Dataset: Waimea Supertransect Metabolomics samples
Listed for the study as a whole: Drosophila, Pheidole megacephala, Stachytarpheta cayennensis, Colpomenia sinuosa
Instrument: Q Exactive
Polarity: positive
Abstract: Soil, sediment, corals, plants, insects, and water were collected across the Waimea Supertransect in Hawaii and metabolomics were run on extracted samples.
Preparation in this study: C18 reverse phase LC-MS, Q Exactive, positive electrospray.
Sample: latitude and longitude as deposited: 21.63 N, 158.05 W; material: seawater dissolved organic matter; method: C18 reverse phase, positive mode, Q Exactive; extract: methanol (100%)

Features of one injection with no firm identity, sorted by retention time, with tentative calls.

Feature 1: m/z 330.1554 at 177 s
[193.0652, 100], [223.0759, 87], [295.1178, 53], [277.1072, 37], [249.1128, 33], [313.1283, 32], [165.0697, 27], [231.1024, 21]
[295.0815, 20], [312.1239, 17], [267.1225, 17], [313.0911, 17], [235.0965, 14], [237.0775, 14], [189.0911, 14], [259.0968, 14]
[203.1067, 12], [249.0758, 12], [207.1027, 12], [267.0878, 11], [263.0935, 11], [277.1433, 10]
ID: Best ion formula, uncertain: C15H24NO7+.
Annotated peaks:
313.1283 C15H21O7+ loss of NH3
295.1178 C15H19O6+ loss of H2O + NH3
277.1072 C15H17O5+ loss of 2 H2O + NH3
267.1225 C14H19O5+ loss of CH5NO2
267.0878 C13H15O6+ loss of C2H9NO
263.0935 C14H15O5+ loss of CH9NO2
259.0968 C15H15O4+ loss of H9NO3
249.1128 C14H17O4+ loss of CH7NO3
249.0758 C13H13O5+ loss of C2H11NO2
237.0775 C12H13O5+ loss of C3H11NO2
235.0965 C13H15O4+ loss of C2H9NO3
231.1024 C14H15O3+ loss of CH9NO4
207.1027 C12H15O3+ loss of C3H9NO4
203.1067 C13H15O2+ loss of C2H9NO5
189.0911 C12H13O2+ loss of C3H11NO5
165.0697 C13H9+ loss of C2H15NO7

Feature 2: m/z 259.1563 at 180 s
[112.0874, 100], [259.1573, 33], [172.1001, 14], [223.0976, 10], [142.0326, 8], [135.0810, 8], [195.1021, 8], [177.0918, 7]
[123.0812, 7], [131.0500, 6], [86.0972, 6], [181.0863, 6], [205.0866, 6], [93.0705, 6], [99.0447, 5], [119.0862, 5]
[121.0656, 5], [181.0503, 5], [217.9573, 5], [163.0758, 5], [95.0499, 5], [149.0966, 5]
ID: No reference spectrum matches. No formula scored well. By mass alone: 123.0812 C8H11O+, 112.0874 C5H10N3+, 99.0447 C5H7O2+, 93.0705 C7H9+, 86.0972 C5H12N+.

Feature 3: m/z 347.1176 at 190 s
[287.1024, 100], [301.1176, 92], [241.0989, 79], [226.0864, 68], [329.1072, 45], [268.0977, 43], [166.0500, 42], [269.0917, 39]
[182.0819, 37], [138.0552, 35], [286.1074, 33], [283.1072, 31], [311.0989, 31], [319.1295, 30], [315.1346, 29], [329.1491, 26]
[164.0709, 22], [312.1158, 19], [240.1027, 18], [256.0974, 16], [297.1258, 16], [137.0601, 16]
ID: Probably not a sample metabolite as such: calcium adduct ion, CaC17H24N2OCl+.

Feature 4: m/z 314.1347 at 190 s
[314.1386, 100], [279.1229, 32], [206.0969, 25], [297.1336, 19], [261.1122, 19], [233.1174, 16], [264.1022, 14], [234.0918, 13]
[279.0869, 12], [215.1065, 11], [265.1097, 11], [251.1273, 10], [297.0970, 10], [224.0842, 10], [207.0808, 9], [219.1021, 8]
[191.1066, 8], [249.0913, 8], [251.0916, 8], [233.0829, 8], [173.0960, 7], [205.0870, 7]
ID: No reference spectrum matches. No formula scored well.

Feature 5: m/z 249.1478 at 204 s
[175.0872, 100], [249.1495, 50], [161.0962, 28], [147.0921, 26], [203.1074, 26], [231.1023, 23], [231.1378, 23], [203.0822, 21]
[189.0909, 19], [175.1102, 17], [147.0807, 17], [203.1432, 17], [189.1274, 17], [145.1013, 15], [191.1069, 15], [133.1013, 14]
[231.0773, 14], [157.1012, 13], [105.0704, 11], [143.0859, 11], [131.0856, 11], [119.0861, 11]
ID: Best ion formula, uncertain: C15H21O3+.
Annotated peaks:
249.1495 precursor
231.1378 C15H19O2+ loss of H2O
203.1432 C14H19O+ loss of CH2O2
203.1074 C13H15O2+ loss of C2H6O
191.1069 C12H15O2+ loss of C3H6O
189.1274 C13H17O+ loss of C2H4O2
189.0909 C12H13O2+ loss of C3H8O
161.0962 C11H13O+ loss of C4H8O2
157.1012 C12H13+ loss of C3H8O3
147.0807 C10H11O+ loss of C5H10O2
145.1013 C11H13+ loss of C4H8O3
143.0859 C11H11+ loss of C4H10O3
133.1013 C10H13+ loss of C5H8O3
131.0856 C10H11+ loss of C5H10O3
119.0861 C9H11+ loss of C6H10O3
105.0704 C8H9+ loss of C7H12O3
Structure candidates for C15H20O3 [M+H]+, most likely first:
10% parthenolide, C=C1C(=O)OC2C1CCC(C)=CCCC1(C)OC21
90% none of these

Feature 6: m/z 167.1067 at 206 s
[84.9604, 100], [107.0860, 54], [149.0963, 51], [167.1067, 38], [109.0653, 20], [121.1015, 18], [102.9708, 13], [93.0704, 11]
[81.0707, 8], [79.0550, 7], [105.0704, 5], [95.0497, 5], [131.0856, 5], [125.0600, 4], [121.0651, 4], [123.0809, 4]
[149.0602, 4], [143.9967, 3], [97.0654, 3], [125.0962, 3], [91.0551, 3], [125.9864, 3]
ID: Ion formula C10H15O2+; adduct and structure open.
Annotated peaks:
167.1067 precursor
149.0963 C10H13O+ loss of H2O
131.0856 C10H11+ loss of 2 H2O
125.0600 C7H9O2+ loss of C3H6
121.1015 C9H13+ loss of CH2O2
121.0651 C8H9O+ loss of C2H6O
109.0653 C7H9O+ loss of C3H6O
107.0860 C8H11+ loss of C2H4O2
105.0704 C8H9+ loss of C2H6O2
95.0497 C6H7O+ loss of C4H8O
93.0704 C7H9+ loss of C3H6O2
81.0707 C6H9+ loss of C4H6O2
79.0550 C6H7+ loss of C4H8O2

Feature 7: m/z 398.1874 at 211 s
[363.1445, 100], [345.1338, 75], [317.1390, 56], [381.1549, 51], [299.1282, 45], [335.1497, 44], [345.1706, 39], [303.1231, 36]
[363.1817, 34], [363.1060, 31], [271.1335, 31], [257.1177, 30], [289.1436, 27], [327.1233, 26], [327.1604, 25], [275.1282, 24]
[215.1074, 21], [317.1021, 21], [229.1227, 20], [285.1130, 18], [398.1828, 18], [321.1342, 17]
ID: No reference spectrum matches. No formula scored well.

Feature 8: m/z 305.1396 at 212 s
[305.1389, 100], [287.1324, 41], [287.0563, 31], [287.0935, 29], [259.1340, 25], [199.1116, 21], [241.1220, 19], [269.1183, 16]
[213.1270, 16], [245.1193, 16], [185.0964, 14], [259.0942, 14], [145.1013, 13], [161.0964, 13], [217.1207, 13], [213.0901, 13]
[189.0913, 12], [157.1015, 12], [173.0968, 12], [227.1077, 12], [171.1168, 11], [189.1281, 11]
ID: Ion formula C17H21O5+; adduct and structure open.
Annotated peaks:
305.1389 precursor
269.1183 C17H17O3+ loss of 2 H2O
259.1340 C16H19O3+ loss of CH2O2
227.1077 C15H15O2+ loss of C2H6O3
199.1116 C14H15O+ loss of C3H6O4
189.1281 C13H17O+ loss of C4H4O4
189.0913 C12H13O2+ loss of C5H8O3
185.0964 C13H13O+ loss of C4H8O4
173.0968 C12H13O+ loss of C5H8O4
171.1168 C13H15+ loss of C4H6O5
161.0964 C11H13O+ loss of C6H8O4
157.1015 C12H13+ loss of C5H8O5
145.1013 C11H13+ loss of C6H8O5
